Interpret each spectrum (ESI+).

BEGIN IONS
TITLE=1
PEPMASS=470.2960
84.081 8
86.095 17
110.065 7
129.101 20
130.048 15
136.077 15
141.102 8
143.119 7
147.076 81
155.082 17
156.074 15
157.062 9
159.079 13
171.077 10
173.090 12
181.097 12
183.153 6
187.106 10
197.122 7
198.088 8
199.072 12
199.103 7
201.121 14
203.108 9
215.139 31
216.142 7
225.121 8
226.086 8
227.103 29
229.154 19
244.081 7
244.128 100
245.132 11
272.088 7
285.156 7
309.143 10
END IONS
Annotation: C22H40N5O6+; most likely C22H39N5O6 as [M+H]+. No structure assigned. Class: Polypeptides. This scan alone may not settle the call. RT 168 s.

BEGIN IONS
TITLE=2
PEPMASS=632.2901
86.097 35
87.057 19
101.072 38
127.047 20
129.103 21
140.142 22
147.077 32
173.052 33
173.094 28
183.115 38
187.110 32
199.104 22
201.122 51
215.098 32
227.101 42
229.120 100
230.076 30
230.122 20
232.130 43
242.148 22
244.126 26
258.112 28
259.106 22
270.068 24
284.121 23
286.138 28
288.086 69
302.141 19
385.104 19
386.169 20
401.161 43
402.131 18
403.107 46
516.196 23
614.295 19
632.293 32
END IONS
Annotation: Low-mass fragments fit 140.142 C9H18N+, 101.072 C4H9N2O+, 87.057 C3H7N2O+, 86.097 C5H12N+. No confident formula. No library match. RT 167 s.

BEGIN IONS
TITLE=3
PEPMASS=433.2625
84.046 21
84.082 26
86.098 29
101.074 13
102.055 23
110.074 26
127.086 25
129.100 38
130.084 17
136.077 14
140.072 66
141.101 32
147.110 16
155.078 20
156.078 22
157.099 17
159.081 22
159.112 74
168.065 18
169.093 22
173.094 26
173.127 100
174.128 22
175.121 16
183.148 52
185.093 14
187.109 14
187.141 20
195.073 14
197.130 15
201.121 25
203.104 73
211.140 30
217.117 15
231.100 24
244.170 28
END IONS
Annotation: Low-mass fragments fit 102.055 C4H8NO2+, 86.098 C5H12N+, 84.082 C5H10N+, 84.046 C4H6NO+. No confident formula. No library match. RT 164 s.

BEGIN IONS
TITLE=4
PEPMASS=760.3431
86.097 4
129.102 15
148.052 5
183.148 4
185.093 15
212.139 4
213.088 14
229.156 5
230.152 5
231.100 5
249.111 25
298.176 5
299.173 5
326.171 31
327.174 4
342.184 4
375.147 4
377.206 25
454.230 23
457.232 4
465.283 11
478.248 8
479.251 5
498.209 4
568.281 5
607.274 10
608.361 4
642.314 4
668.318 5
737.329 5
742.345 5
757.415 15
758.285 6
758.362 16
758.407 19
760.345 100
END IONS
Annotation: Low-mass fragments fit 86.097 C5H12N+. No confident formula. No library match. RT 170 s.

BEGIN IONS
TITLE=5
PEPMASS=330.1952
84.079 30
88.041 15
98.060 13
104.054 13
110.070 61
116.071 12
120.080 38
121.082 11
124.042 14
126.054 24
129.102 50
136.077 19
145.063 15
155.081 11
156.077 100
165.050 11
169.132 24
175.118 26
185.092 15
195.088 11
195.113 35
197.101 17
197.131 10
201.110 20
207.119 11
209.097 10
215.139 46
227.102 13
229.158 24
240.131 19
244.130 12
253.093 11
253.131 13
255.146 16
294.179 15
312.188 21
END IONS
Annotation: Low-mass fragments fit 116.071 C5H10NO2+, 88.041 C3H6NO2+, 84.079 C5H10N+. No confident formula. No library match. RT 190 s.

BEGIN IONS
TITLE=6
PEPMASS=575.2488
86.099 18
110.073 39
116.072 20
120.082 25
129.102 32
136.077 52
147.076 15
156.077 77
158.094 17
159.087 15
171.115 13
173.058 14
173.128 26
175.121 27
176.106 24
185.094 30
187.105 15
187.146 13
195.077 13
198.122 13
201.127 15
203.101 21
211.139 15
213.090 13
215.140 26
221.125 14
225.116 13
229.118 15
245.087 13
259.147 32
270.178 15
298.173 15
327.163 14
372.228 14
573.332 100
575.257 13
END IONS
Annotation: Low-mass fragments fit 116.072 C5H10NO2+. No confident formula. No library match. RT 178 s.

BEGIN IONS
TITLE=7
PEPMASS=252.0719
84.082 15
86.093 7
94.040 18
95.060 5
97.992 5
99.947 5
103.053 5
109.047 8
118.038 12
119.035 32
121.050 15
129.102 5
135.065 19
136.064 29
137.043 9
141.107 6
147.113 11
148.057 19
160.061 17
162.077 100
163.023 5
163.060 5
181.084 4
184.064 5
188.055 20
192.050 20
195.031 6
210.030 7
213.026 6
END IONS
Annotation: Mass differences fit C2H4O2 to 192.050, CH2O2 + H2O to 188.055. Peaks explained: 192.050 C7H6N5O2+, 188.055 C8H6N5O+, 162.077 C7H8N5+, 135.065 C6H7N4+. [M+H]+ of C9H9N5O4; best candidate, uncertain: 2-(9H-purin-6-ylamino)butanedioic acid, O=C(O)CC(Nc1ncnc2[nH]cnc12)C(=O)O. Class: Carboxylic acids and derivatives. RT 146 s.
Candidates for C9H9N5O4 [M+H]+, with the chance of each: 2-(9H-purin-6-ylamino)butanedioic acid, O=C(O)CC(Nc1ncnc2[nH]cnc12)C(=O)O (0.50); O=C(O)CC(N=c1ncnc2[nH][nH]cc1-2)C(=O)O (in silico) (0.04); something else (0.46)

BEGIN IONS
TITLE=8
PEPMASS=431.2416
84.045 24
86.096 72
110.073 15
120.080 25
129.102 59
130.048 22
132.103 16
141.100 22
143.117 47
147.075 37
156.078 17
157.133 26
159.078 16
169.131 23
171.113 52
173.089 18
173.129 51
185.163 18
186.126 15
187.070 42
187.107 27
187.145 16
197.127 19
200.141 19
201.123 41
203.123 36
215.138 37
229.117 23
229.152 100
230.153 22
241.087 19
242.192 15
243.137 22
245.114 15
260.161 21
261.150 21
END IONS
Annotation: Low-mass fragments fit 86.096 C5H12N+, 84.045 C4H6NO+. No confident formula. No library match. RT 198 s.

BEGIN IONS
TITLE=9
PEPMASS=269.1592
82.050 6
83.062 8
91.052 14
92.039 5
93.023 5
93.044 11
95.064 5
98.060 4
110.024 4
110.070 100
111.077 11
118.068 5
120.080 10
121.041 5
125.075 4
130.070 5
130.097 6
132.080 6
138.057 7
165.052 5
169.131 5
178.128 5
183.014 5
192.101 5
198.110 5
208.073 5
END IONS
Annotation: Fragments: 110.070 C5H8N3+, 91.052 C2H7N2O2+. Best ion formula, uncertain: C12H21N4O3+. RT 173 s.
Candidates for C12H20N4O3 [M+H]+, with the chance of each: Histidinyl-Leucine, CC(C)CC(NC(=O)C(N)Cc1c[nH]cn1)C(=O)O (0.08); 2-(6-aminohexanoylamino)-3-(1H-imidazol-5-yl)propanoic acid, NCCCCCC(=O)NC(Cc1cnc[nH]1)C(=O)O (0.03); something else (0.89)

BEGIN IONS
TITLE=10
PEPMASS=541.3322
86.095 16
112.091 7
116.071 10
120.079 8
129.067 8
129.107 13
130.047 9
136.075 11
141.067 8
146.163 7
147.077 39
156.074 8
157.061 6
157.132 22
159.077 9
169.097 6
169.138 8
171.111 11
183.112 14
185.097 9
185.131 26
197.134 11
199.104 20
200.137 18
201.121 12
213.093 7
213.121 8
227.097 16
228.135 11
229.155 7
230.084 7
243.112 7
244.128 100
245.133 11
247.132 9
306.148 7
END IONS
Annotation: Low-mass fragments fit 116.071 C5H10NO2+, 86.095 C5H12N+. No confident formula. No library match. RT 194 s.

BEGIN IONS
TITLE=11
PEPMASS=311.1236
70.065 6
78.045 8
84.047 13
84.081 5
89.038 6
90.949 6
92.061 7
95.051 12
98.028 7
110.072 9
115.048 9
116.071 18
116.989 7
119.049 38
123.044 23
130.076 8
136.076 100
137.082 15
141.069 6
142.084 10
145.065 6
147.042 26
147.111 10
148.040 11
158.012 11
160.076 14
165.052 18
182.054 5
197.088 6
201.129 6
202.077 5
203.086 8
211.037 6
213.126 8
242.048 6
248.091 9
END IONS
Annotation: Fragment formulas: 136.076 C8H10NO+, 119.049 C8H7O+. C14H19N2O6+; most likely C14H18N2O6 as [M+H]+. No structure assigned. Class: Carboxylic acids and derivatives. RT 75 s.
Candidates for C14H18N2O6 [M+H]+, with the chance of each: Glutamyltyrosine, NC(CCC(=O)NC(Cc1ccc(O)cc1)C(=O)O)C(=O)O (0.24); tyrosylglutamic acid, NC(Cc1ccc(O)cc1)C(=O)NC(CCC(=O)O)C(=O)O (0.07); alpha-Glutamyl-Tyrosine, NC(CCC(=O)O)C(=O)NC(Cc1ccc(O)cc1)C(=O)O (0.04); something else (0.65)

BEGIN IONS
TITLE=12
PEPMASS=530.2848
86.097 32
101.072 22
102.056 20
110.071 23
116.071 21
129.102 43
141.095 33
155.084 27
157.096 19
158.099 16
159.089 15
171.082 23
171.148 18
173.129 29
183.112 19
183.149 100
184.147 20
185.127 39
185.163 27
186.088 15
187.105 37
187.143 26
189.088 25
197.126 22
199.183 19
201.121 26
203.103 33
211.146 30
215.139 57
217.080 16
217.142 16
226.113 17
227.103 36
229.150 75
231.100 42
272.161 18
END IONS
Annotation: Best ion formula, uncertain: C23H40N5O9+. This scan alone may not settle the call. RT 193 s.

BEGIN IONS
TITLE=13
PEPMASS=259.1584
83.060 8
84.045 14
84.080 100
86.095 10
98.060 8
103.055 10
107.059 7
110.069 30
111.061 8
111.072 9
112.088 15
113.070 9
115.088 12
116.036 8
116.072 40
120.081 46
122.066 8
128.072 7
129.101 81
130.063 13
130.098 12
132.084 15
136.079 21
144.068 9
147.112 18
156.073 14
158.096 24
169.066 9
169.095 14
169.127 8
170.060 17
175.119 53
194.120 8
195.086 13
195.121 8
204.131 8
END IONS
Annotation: Low-mass fragments fit 115.088 C5H11N2O+, 86.095 C5H12N+, 84.080 C5H10N+, 84.045 C4H6NO+. No confident formula. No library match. RT 192 s.

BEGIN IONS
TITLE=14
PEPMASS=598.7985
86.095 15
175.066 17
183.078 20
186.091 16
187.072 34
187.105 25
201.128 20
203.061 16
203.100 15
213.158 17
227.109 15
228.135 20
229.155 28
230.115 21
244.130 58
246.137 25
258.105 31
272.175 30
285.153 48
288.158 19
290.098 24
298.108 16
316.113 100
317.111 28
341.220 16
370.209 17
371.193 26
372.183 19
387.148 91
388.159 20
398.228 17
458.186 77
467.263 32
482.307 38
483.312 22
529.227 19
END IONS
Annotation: Low-mass fragments fit 86.095 C5H12N+. No confident formula. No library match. RT 197 s.

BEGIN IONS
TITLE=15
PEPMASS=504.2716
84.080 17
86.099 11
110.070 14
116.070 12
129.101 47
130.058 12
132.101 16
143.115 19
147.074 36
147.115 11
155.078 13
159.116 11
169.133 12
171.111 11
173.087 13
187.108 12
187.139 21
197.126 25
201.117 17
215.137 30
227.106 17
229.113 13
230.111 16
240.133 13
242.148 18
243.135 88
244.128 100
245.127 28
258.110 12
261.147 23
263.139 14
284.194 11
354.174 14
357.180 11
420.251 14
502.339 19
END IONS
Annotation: Low-mass fragments fit 116.070 C5H10NO2+, 84.080 C5H10N+. No confident formula. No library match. RT 201 s.

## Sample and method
Species: Mus musculus
MS platform: maXis
Material: duodenum
Treatment: gavage of Glycocholic acid
Health: healthy
Method: C18 reverse phase, ESI positive, maXis Impact HD
Extract: methanol-water (7:3)
Background: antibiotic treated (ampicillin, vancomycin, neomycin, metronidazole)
Dataset: Antibiotic Mice All Tissue
Tags: Antibiotics, Bile Acids, Mice tissue
